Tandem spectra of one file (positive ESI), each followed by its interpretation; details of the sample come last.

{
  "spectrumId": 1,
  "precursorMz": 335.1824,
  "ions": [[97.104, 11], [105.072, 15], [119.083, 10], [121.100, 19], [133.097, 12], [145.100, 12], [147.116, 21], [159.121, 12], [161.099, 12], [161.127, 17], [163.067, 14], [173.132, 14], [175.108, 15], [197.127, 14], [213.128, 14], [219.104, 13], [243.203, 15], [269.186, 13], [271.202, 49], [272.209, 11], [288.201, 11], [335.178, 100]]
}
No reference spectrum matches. Formula: undetermined. Precursor loses C6H10O5 to 173.132. Eluted at 297 s.

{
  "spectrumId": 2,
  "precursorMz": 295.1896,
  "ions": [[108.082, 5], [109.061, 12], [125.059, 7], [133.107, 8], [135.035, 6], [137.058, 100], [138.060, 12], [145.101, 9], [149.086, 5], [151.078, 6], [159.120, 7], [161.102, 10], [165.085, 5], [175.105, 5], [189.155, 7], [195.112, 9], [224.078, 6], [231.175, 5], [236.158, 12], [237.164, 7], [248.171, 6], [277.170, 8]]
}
Best ion formula, uncertain: C17H27O4+. Eluted at 298 s.
Peak assignments: 125.059 = C7H9O2+ | 137.058 = C8H9O2+ | 145.101 = C11H13+ | 231.175 = C16H23O+ loss of CH2O2 + H2O

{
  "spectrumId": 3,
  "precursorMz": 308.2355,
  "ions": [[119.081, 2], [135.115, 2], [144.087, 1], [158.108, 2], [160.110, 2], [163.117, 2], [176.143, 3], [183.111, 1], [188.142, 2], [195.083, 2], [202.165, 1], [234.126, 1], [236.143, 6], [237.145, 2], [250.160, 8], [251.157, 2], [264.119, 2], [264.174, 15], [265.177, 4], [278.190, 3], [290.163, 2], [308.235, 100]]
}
Best ion formula, uncertain: C22H30N+. Eluted at 301 s.
Peak assignments: 176.143 = C12H18N+ | 188.142 = C13H18N+ | 236.143 = C17H18N+ loss of C5H12 | 250.160 = C18H20N+ loss of C4H10 | 264.174 = C19H22N+ loss of C3H8 | 278.190 = C20H24N+ loss of C2H6 | 308.235 = C22H30N+ precursor

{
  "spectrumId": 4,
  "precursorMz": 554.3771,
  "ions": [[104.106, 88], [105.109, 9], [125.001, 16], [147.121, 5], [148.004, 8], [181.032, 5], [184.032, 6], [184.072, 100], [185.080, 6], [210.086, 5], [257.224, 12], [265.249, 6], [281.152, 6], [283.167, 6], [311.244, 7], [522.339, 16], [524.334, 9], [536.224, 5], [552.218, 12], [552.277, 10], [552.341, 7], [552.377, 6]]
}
Best ion formula, uncertain: C27H57NO8P+. This scan alone may not settle the call. Eluted at 312 s.
Peak assignments: 104.106 = C5H14NO+ | 125.001 = C2H6O4P+ | 184.072 = C5H15NO4P+ | 185.080 = C9H13O4+ | 257.224 = C19H29+ | 524.334 = C25H51NO8P+ loss of C2H6

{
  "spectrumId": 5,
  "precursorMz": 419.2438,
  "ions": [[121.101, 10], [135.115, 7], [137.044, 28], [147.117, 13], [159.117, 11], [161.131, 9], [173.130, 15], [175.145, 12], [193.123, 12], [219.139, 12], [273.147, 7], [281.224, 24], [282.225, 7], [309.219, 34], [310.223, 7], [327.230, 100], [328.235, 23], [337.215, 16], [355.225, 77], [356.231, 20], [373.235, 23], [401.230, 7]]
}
[M+H]+ of C24H34O6; best candidate, uncertain: CC(C)C1=CC23CCC4C(C)(C(=O)O)CCCC4(C)C2CC1C(C(=O)O)C3C(=O)O. Eluted at 313 s.
Peak assignments: 121.101 = C9H13+ | 135.115 = C10H15+ | 137.044 = C4H9O5+ | 147.117 = C11H15+ | 159.117 = C12H15+ | 161.131 = C12H17+ | 193.123 = C12H17O2+ | 219.139 = C14H19O2+ | 273.147 = C17H21O3+ | 281.224 = C21H29+ | 309.219 = C22H29O+ | 327.230 = C22H31O2+ loss of C2H4O4 | 337.215 = C23H29O2+ loss of CH6O4 | 355.225 = C23H31O3+ loss of CH2O2 + H2O | 373.235 = C23H33O4+ loss of CH2O2 | 401.230 = C24H33O5+ loss of H2O
Structure candidates for C24H34O6 [M+H]+, most likely first: CC(C)C1=CC23CCC4C(C)(C(=O)O)CCCC4(C)C2CC1C(C(=O)O)C3C(=O)O: 0.55 | CC(C)C12C=C3C(CC4C(C)(C(=O)O)CCCC4(C)C3CC1)C(C(=O)O)C2C(=O)O: 0.07 | CC(C)C1=CC23CCC4C(C)(C(=O)O)CCCC4(C)C2CC1C(OC=O)C3OC=O: 0.05 | CC(C)C1=CC23CCC4C(C)(C(=O)O)CCCC4(C)C2CC1C(OC=O)C3C(=O)O: 0.05 | other: 0.28

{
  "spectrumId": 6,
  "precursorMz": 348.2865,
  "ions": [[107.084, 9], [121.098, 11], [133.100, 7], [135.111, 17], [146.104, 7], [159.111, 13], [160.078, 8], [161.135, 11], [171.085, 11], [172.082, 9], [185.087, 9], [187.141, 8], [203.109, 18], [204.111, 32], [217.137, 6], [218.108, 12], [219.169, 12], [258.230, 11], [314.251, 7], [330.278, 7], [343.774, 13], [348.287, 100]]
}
Best ion formula, uncertain: C20H39NNaO2+. Another ion of the same compound would help confirm this. Eluted at 314 s.

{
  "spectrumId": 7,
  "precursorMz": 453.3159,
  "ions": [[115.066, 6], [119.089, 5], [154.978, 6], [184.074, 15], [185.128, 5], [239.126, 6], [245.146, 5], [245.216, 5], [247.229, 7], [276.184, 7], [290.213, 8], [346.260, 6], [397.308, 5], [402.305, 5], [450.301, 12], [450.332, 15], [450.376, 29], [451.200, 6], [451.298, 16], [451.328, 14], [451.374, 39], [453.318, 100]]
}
Best ion formula, uncertain: C22H47NO6P+. What was isolated is the M+1 isotope of that ion. Eluted at 386 s.

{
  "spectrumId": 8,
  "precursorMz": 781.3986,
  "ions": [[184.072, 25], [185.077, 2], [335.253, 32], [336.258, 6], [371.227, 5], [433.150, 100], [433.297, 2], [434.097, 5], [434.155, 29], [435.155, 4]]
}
Tentatively Isodecyl diphenyl phosphate, CC(C)CCCCCCCOP(=O)(Oc1ccccc1)Oc1ccccc1 or a related isomer (C22H31O4P, [2M+H]+). Another ion of the same compound would help confirm this. Eluted at 442 s.

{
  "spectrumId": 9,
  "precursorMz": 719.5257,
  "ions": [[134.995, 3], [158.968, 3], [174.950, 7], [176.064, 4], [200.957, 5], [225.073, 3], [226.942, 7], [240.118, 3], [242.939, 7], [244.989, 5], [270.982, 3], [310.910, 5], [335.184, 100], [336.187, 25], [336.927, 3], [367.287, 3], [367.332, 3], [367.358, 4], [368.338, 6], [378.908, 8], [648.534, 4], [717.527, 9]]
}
Likely formula C22H36O3 ([2M+Na]+, ion C44H72NaO6+). Another ion of the same compound would help confirm this. Eluted at 574 s.

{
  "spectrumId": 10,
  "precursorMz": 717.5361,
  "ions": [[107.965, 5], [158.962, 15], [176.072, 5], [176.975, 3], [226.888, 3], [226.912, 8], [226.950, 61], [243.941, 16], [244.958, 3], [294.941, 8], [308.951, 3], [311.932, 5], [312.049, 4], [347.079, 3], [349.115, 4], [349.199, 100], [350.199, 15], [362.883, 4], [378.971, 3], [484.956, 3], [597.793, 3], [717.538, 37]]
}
Best ion formula, uncertain: C45H74NaO5+. This scan alone may not settle the call. Eluted at 720 s.

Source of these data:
Source given for the study: animalia
MS platform: maXis
Preparation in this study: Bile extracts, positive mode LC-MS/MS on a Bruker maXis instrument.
Method: positive mode LC-MS/MS, maXis
Material: bile
Data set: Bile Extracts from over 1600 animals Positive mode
Keywords: Bile Acids, Animals, Bile Salts
MassIVE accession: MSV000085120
